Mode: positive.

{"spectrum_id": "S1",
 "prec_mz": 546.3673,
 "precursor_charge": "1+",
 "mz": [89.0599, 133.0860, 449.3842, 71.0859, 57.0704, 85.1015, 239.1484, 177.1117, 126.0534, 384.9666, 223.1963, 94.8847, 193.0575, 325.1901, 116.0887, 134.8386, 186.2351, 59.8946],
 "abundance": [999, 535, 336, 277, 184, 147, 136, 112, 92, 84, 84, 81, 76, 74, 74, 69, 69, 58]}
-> [M+NH4]+ of C25H52O9S; a weak lead is CCCCCCCCCCCCCCCOCCOCCOCCOCCOCCOS(=O)(=O)O or something close to it. Likely class: Organic sulfuric acids and derivatives. Estimated probability 0.70. Retention 6.3 min.
Fragment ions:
- 57.0704 C4H9+
- 71.0859 C5H11+
- 85.1015 C6H13+
- 89.0599 C4H9O2+
- 133.0860 C6H13O3+
- 177.1117 C8H17O4+
- 239.1484 C10H23O6+
- 449.3842 C25H53O6+ (H3NO3S lost)
Structure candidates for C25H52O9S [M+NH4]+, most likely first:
- CCCCCCCCCCCCCCCOCCOCCOCCOCCOCCOS(=O)(=O)O (0.70)
- other (0.30)

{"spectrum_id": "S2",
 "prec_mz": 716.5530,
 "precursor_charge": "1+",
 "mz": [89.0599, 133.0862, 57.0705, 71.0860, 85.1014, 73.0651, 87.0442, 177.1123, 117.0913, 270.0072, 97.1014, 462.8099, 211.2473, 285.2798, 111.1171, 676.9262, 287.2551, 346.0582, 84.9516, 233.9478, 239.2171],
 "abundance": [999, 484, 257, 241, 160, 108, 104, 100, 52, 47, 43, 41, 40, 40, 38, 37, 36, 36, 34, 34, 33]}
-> [M+NH4]+ of C36H74O12; a weak lead is CCCCCCCCCCCCCCOCCOCCOCCOCCOCCOCCOCCOCCOCCOCCOCCO or something close to it. Likely class: Organooxygen compounds. Estimated probability 0.56. Retention 6.4 min.
Fragment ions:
- 57.0705 C4H9+
- 71.0860 C5H11+
- 73.0651 C4H9O+
- 85.1014 C6H13+
- 87.0442 C4H7O2+
- 89.0599 C4H9O2+
- 97.1014 C7H13+
- 117.0913 C6H13O2+
- 133.0862 C6H13O3+
- 177.1123 C8H17O4+
- 285.2798 C18H37O2+
Structure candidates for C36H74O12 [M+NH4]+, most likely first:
- CCCCCCCCCCCCCCOCCOCCOCCOCCOCCOCCOCCOCCOCCOCCOCCO (0.56)
- other (0.44)

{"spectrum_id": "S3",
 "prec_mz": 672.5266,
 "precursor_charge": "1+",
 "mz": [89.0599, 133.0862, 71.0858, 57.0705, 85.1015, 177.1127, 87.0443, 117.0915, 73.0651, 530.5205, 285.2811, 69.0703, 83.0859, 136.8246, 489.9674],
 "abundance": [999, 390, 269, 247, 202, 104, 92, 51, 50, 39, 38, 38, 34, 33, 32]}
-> [M+NH4]+ of C34H70O11; a weak lead is CCCCCCCCCCCCCCOCCOCCOCCOCCOCCOCCOCCOCCOCCOCCO or something close to it. Likely class: Organooxygen compounds. Estimated probability 0.60. Retention 6.4 min.
Fragment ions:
- 57.0705 C4H9+
- 71.0858 C5H11+
- 73.0651 C4H9O+
- 85.1015 C6H13+
- 87.0443 C4H7O2+
- 89.0599 C4H9O2+
- 117.0915 C6H13O2+
- 133.0862 C6H13O3+
- 177.1127 C8H17O4+
Structure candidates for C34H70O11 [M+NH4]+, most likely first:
- CCCCCCCCCCCCCCOCCOCCOCCOCCOCCOCCOCCOCCOCCOCCO (0.60)
- other (0.40)

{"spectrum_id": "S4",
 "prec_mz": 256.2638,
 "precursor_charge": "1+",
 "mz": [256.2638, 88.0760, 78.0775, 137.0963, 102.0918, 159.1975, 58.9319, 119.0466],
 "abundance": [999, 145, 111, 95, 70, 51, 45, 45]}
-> Ion C16H34NO+, likely [M+H]+ of C16H33NO; structure open. Retention 6.4 min.

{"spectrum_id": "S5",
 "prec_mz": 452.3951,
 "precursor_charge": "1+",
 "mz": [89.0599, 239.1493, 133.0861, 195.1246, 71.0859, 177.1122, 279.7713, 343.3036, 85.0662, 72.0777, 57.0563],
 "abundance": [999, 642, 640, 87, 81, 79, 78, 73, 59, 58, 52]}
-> [M+NH4]+ of C24H50O6; probably CCCCCCCCCCCCCCOCCOCCOCCOCCOCCO or a near isomer. Likely class: Organooxygen compounds. Estimated probability 0.74. Retention 6.4 min.
Fragment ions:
- 71.0859 C5H11+
- 239.1493 C10H23O6+
Structure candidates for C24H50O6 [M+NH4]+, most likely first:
- CCCCCCCCCCCCCCOCCOCCOCCOCCOCCO (0.74)
- other (0.26)

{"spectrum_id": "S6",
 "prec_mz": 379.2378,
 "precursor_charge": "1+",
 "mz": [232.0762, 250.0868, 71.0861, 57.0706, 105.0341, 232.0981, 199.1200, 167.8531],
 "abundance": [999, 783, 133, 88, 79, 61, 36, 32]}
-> Best structure, with high confidence: Octocrylene, CCCCC(CC)COC(=O)C(C#N)=C(c1ccccc1)c1ccccc1 (C24H27NO2, [M+NH4]+). Much of the strong signal is not assigned to this ion. Retention 6.5 min.

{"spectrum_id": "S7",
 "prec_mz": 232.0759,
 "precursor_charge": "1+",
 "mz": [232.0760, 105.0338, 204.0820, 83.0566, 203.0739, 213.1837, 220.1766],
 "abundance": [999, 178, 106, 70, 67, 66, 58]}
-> Tentative composition C16H10NO+. Estimated probability 0.84. Retention 6.5 min.
Fragment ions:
- 105.0338 C7H5O+
- 203.0739 C15H9N+•
- 204.0820 C15H10N+ (CO lost)
- 232.0760 C16H10NO+ (precursor)
Structure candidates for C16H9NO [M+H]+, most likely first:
- 3-formylanthracene-2-carbonitrile, N#Cc1cc2cc3ccccc3cc2cc1C=O (0.11)
- benzo[b]carbazol-11-one, O=C1C2=c3ccccc3=NC2=Cc2ccccc21 (0.05)
- indeno[1,2-b]quinolin-10-one, O=C1C2=Cc3ccccc3C2=Nc2ccccc21 (0.05)
- other (0.79)

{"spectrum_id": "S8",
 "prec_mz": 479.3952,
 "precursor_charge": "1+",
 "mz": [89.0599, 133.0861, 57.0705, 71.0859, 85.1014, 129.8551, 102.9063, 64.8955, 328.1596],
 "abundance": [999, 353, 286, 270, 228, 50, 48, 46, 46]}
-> [M+H]+ of C26H54O7; a weak lead is 3,6,9,12,15,18-Hexaoxadotriacontan-1-ol, CCCCCCCCCCCCCCOCCOCCOCCOCCOCCOCCO or something close to it. Likely class: Organooxygen compounds. Estimated probability 0.66. Retention 6.5 min.
Fragment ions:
- 57.0705 C4H9+
- 71.0859 C5H11+
- 85.1014 C6H13+
Structure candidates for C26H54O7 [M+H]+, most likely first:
- 3,6,9,12,15,18-Hexaoxadotriacontan-1-ol, CCCCCCCCCCCCCCOCCOCCOCCOCCOCCOCCO (0.66)
- other (0.34)

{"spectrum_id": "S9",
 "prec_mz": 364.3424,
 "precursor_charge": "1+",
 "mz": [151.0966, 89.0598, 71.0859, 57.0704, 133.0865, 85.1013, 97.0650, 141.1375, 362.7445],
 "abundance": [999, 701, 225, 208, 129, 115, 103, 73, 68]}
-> [M+NH4]+ of C20H42O4; a weak lead is 2-[2-(2-tetradecoxyethoxy)ethoxy]ethanol, CCCCCCCCCCCCCCOCCOCCOCCO or something close to it. Likely class: Organooxygen compounds. Estimated probability 0.52. Retention 6.5 min.
Fragment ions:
- 57.0704 C4H9+
- 71.0859 C5H11+
- 85.1013 C6H13+
- 97.0650 C6H9O+
- 151.0966 C6H15O4+
Structure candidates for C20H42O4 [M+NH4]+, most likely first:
- 2-[2-(2-tetradecoxyethoxy)ethoxy]ethanol, CCCCCCCCCCCCCCOCCOCCOCCO (0.44)
- other (0.56)

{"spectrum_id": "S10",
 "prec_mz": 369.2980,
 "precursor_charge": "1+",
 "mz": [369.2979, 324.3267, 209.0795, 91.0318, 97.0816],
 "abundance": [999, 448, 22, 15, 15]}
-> Ion formula C20H42NaO4+; adduct and structure open. Another ion of the same compound would help confirm this. Retention 6.6 min.

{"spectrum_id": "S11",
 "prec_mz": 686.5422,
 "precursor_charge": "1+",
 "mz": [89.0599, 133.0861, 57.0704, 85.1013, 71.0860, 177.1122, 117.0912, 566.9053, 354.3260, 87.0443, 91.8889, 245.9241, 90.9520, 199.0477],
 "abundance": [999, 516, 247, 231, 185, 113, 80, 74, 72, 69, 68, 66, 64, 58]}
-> [M+NH4]+ of C35H72O11; a weak lead is CCCCCCCCCCCCCCCOCCOCCOCCOCCOCCOCCOCCOCCOCCOCCO or something close to it. Likely class: Organooxygen compounds. Estimated probability 0.52. Retention 6.7 min.
Fragment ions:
- 57.0704 C4H9+
- 71.0860 C5H11+
- 85.1013 C6H13+
- 87.0443 C4H7O2+
- 89.0599 C4H9O2+
- 117.0912 C6H13O2+
- 133.0861 C6H13O3+
- 177.1122 C8H17O4+
Structure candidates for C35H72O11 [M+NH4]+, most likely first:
- CCCCCCCCCCCCCCCOCCOCCOCCOCCOCCOCCOCCOCCOCCOCCO (0.40)
- other (0.60)

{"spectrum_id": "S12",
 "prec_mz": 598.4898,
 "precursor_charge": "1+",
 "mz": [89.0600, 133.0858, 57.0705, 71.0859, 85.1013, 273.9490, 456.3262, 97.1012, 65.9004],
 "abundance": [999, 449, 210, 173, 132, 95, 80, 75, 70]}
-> [M+NH4]+ of C31H64O9; a weak lead is CCCCCCCCCCCCCCCOCCOCCOCCOCCOCCOCCOCCOCCO or something close to it. Likely class: Organooxygen compounds. Estimated probability 0.62. Retention 6.7 min.
Fragment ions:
- 57.0705 C4H9+
- 71.0859 C5H11+
- 85.1013 C6H13+
- 97.1012 C7H13+
Structure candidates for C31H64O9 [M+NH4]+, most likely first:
- CCCCCCCCCCCCCCCOCCOCCOCCOCCOCCOCCOCCOCCO (0.62)
- other (0.38)

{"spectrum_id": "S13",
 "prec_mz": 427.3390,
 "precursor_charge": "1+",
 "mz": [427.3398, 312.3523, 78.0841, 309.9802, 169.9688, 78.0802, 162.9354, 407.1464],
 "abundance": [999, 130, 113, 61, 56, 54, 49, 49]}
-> Ion formula C23H48NaO5+; adduct and structure open. Another ion of the same compound would help confirm this. Retention 6.8 min.

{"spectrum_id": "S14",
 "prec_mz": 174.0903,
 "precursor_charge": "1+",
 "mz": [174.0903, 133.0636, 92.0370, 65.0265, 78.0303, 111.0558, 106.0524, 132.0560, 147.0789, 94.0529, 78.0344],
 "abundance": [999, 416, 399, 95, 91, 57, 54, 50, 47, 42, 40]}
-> Mass differences fit HCN to 147.0789. Low-mass fragments fit 132.0560 C7H6N3+, 78.0344 C5H4N+. Retention 8.3 min.

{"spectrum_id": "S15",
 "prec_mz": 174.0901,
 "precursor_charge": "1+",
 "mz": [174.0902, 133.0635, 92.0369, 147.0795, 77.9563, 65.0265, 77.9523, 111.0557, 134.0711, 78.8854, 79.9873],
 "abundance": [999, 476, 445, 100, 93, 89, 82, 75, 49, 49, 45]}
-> Mass differences fit HCN to 147.0795. Low-mass fragments fit 134.0711 C7H8N3+. Retention 9.6 min.

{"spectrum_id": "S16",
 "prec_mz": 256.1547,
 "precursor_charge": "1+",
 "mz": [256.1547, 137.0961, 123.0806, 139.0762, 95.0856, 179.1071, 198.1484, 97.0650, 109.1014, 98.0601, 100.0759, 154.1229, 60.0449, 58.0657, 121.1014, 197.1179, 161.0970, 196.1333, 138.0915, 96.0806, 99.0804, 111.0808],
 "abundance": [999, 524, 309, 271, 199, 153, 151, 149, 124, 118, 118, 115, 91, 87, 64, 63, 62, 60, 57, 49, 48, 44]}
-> Tentative composition C13H22NO4+. Estimated probability 0.81. Retention 10.2 min.
Fragment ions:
- 58.0657 C3H8N+
- 60.0449 C2H6NO+
- 95.0856 C7H11+
- 96.0806 C6H10N+
- 97.0650 C6H9O+
- 98.0601 C5H8NO+
- 99.0804 C6H11O+
- 100.0759 C5H10NO+
- 109.1014 C8H13+
- 111.0808 C7H11O+
- 121.1014 C9H13+
- 123.0806 C8H11O+
- 137.0961 C9H13O+
- 138.0915 C8H12NO+
- 139.0762 C8H11O2+
- 154.1229 C9H16NO+
- 161.0970 C11H13O+ (C2H9NO3 lost)
- 179.1071 C11H15O2+ (C2H7NO2 lost)
- 196.1333 C11H18NO2+ (C2H4O2 lost)
- 197.1179 C11H17O3+ (C2H5NO lost)
- 198.1484 C11H20NO2+ (C2H2O2 lost)
- 256.1547 C13H22NO4+ (precursor)

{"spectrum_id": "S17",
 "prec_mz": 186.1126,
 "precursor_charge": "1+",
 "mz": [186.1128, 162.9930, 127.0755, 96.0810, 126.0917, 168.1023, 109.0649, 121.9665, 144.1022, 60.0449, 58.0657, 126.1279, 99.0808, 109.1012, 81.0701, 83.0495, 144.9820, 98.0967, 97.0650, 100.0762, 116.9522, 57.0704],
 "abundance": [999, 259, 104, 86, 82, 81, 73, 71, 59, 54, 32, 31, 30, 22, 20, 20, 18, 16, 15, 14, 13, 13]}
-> Ion formula C9H16NO3+; adduct and structure open. Estimated probability 0.98. Retention 10.2 min.
Fragment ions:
- 57.0704 C4H9+
- 58.0657 C3H8N+
- 60.0449 C2H6NO+
- 81.0701 C6H9+
- 83.0495 C5H7O+
- 96.0810 C6H10N+ (C3H6O3 lost)
- 97.0650 C6H9O+ (C3H7NO2 lost)
- 98.0967 C6H12N+ (C3H4O3 lost)
- 99.0808 C6H11O+ (C3H5NO2 lost)
- 100.0762 C5H10NO+ (C4H6O2 lost)
- 109.0649 C7H9O+ (C2H7NO2 lost)
- 109.1012 C8H13+ (CH3NO3 lost)
- 126.0917 C7H12NO+ (C2H4O2 lost)
- 127.0755 C7H11O2+ (C2H5NO lost)
- 144.1022 C7H14NO2+ (C2H2O lost)
- 168.1023 C9H14NO2+ (H2O lost)
- 186.1128 C9H16NO3+ (precursor)

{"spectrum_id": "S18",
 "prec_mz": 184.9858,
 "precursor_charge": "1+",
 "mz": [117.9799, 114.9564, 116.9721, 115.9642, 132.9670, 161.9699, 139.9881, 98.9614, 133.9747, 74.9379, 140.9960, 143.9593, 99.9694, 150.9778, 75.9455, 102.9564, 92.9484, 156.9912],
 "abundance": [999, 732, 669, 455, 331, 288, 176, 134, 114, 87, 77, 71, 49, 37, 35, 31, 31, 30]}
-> Reads as inorganic or metal-containing ion. Estimated probability 0.80. Retention 10.2 min.

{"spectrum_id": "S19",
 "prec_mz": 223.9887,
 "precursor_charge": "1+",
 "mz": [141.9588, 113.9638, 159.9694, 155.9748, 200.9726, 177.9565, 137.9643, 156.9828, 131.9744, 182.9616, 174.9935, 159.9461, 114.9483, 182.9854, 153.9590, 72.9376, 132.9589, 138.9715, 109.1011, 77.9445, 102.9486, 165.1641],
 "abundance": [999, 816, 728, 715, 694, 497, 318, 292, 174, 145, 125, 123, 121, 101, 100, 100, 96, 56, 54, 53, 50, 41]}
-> Reads as inorganic or metal-containing ion. Estimated probability 0.80. Retention 10.2 min.

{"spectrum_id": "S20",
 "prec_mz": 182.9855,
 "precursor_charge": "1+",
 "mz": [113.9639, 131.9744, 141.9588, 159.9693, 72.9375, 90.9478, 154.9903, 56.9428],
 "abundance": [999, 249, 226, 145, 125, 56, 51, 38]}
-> Reads as inorganic or metal-containing ion. Estimated probability 0.80. Retention 10.2 min.

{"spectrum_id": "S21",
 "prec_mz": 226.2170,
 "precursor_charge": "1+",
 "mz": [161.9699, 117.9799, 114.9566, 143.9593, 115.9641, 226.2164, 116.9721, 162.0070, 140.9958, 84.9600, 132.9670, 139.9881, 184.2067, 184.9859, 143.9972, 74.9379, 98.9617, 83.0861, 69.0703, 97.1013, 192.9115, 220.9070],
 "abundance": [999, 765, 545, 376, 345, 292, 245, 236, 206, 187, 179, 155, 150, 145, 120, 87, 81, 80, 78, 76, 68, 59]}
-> Tentative composition C14H28NO+. The call may need more than this one scan. Much of the strong signal is not assigned to this ion. Retention 10.2 min.

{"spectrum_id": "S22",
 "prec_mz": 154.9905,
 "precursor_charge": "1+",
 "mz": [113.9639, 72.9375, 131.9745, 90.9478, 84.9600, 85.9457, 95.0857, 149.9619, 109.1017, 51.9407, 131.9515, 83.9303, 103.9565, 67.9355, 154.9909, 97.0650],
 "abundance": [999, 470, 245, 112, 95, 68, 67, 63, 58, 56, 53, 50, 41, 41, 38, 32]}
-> Reads as inorganic or metal-containing ion. Estimated probability 0.80. Retention 10.3 min.

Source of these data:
Organism or sample type: Homo sapiens
Acquired on: Q Exactive
Material: skin swab
Project: Pharm vs Control Skin study
Repository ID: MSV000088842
